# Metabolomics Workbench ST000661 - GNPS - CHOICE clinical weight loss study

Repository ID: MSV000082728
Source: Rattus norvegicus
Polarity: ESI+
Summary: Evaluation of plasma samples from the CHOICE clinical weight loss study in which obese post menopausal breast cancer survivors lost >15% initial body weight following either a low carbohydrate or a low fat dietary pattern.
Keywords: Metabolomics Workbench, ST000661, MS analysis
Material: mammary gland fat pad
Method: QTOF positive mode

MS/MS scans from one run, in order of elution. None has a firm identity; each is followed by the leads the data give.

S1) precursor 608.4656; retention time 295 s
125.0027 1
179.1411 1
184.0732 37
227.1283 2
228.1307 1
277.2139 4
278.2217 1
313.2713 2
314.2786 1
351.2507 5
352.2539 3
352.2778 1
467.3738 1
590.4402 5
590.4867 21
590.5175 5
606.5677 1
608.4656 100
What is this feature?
Best ion formula, uncertain: C32H67NO7P+. A better scan would help confirm this.

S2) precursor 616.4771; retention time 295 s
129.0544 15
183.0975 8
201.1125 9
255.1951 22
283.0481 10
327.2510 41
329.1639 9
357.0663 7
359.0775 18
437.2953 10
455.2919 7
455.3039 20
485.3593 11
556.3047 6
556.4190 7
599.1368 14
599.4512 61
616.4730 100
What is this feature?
Mass differences fit NH3 to 599.4512. No confident formula. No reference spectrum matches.

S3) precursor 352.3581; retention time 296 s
69.0708 2 C5H9+
71.0873 2
81.0695 14 C6H9+
83.0897 3
97.0622 1
97.1039 4
111.0806 5 C7H11O+
163.1526 5
235.2373 4
293.0138 10
310.1712 3
317.3221 25 C23H41+ (H2O + NH3 lost)
335.3368 4
352.3571 100 C23H46NO+ (precursor)
Best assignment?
Best ion formula, uncertain: C23H46NO+.
